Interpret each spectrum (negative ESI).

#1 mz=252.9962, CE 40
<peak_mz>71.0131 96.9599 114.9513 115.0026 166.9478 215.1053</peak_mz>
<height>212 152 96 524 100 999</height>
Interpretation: Unknown. The spectrum may be mixed. Retention time: 2.4 min.

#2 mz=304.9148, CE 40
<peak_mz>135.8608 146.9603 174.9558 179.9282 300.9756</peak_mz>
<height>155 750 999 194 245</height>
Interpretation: Reads as inorganic or metal-containing ion. Retention time: 2.4 min.

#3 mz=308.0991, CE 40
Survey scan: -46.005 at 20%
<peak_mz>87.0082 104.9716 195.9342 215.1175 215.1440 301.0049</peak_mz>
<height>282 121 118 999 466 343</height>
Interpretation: Ion formula probably C11H18NO9-. A better scan would help confirm this. Retention time: 2.4 min.

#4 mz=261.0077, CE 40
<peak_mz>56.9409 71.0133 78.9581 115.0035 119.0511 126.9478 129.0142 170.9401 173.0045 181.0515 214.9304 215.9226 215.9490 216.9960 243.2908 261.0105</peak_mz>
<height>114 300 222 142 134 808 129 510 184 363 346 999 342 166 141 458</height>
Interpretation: Reads as inorganic or metal-containing ion. The spectrum may be mixed. Retention time: 2.4 min.

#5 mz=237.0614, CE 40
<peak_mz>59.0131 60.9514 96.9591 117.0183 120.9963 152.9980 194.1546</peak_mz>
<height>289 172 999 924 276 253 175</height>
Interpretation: Ion formula probably C8H13O8-. A better scan would help confirm this. The spectrum may be mixed. Retention time: 2.4 min.

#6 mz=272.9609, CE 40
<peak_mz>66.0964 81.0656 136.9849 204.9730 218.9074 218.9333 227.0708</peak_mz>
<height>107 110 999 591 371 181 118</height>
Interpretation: Reads as inorganic or metal-containing ion. The spectrum may be mixed. Retention time: 2.4 min.

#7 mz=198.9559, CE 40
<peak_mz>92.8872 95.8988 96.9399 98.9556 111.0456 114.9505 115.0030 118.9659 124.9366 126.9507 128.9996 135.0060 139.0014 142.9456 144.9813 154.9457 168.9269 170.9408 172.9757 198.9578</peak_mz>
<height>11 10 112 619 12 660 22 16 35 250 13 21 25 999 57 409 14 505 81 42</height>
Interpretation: Reads as inorganic or metal-containing ion. The spectrum may be mixed. Retention time: 2.4 min.

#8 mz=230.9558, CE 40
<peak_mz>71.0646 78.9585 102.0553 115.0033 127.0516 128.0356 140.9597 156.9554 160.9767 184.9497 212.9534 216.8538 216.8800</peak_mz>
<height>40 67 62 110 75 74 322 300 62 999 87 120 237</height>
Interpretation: Neutral losses: CH2O2 to 184.9497, C2H2O3 to 156.9554. The spectrum may be mixed. Retention time: 2.4 min.

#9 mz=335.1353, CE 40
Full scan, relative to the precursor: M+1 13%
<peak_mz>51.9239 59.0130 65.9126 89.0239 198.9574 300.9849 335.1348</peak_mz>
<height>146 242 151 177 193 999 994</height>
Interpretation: No annotation. Retention time: 2.4 min.

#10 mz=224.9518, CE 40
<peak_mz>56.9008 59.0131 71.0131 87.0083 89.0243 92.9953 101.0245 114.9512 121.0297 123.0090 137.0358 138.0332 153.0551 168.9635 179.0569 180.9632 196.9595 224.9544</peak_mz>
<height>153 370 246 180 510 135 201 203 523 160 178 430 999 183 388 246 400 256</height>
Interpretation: No confident match or formula. The spectrum may be mixed. Retention time: 2.4 min.

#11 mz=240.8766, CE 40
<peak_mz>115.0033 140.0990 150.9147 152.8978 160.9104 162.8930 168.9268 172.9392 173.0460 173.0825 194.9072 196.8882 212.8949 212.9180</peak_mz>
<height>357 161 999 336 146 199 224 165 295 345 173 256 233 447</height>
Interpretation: Reads as inorganic or metal-containing ion. The spectrum may be mixed. Retention time: 2.4 min.

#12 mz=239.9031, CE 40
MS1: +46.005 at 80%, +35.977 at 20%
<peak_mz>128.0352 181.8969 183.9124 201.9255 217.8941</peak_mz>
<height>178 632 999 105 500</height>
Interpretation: Reads as inorganic or metal-containing ion. Retention time: 2.4 min.

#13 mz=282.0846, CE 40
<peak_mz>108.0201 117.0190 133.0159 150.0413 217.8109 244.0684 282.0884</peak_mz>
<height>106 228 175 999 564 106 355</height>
<ion>"C4H2N3O-" "" "" "C5H4N5O-" "" "" ""</ion>
Interpretation: [M-H]- of C10H13N5O5, probably Guanosine, Nc1nc2c(ncn2C2OC(CO)C(O)C2O)c(=O)[nH]1. The spectrum may be mixed. Retention time: 2.4 min.
Chance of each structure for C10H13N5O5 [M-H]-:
- 77% Guanosine, Nc1nc2c(ncn2C2OC(CO)C(O)C2O)c(=O)[nH]1
- 23% something else

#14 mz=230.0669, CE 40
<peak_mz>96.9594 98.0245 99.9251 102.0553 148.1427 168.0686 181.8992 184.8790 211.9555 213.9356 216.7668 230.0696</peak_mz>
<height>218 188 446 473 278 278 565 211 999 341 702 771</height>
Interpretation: No confident match or formula. The spectrum may be mixed. Retention time: 2.4 min.

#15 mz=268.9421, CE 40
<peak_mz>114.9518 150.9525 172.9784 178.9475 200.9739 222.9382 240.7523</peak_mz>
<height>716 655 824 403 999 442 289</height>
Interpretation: Reads as inorganic or metal-containing ion. The spectrum may be mixed. Retention time: 2.4 min.

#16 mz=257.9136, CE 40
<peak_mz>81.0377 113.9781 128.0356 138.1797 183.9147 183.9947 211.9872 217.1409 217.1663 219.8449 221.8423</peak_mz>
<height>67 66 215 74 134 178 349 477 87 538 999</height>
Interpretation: Reads as inorganic or metal-containing ion. A better scan would help confirm this. The spectrum may be mixed. Retention time: 2.4 min.

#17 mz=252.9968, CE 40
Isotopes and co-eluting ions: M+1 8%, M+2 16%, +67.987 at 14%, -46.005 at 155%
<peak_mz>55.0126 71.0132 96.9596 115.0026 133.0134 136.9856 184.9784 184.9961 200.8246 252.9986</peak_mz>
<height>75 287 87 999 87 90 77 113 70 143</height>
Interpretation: Ion formula probably C10H5O8-. Retention time: 2.4 min.

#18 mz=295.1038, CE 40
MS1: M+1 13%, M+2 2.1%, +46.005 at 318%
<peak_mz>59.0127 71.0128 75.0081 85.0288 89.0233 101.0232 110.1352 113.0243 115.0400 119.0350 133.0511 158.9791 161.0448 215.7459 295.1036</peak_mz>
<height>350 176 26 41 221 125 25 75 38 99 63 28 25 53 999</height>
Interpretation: Ranked ion formulas (unconfirmed): C12H15N4O5- 0.20. Neutral losses: C6H10O5 to 133.0511, C6H12O6 to 115.0400. Retention time: 2.4 min.

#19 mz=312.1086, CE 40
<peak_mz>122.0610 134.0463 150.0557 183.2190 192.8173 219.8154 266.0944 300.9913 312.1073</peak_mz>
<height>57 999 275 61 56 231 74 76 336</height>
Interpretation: Composition C14H18NO7-; not identified further. This ion alone may not settle the call. The spectrum may be mixed. Retention time: 2.5 min.

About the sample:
Organism or sample type: Triticum aestivum
Acquired on: Thermo Q Exactive HF-X Orbitrap
Study design: Two high-quality wheat cultivars with different processing quality were compared by untargeted metabolomics of mature grains. The design compares cultivar ZM7698 with ZM22 (the control), with six replicates each, in positive and negative ionisation modes.
Method: negative polarity, C18
Material: grain
Strain: Zhengmai 7698
Extract: 80% methanol
This injection: chromatography: Reversed phase; Thermo Hypersil GOLD C18 (100 x 2.1mm, 1.9um)
Data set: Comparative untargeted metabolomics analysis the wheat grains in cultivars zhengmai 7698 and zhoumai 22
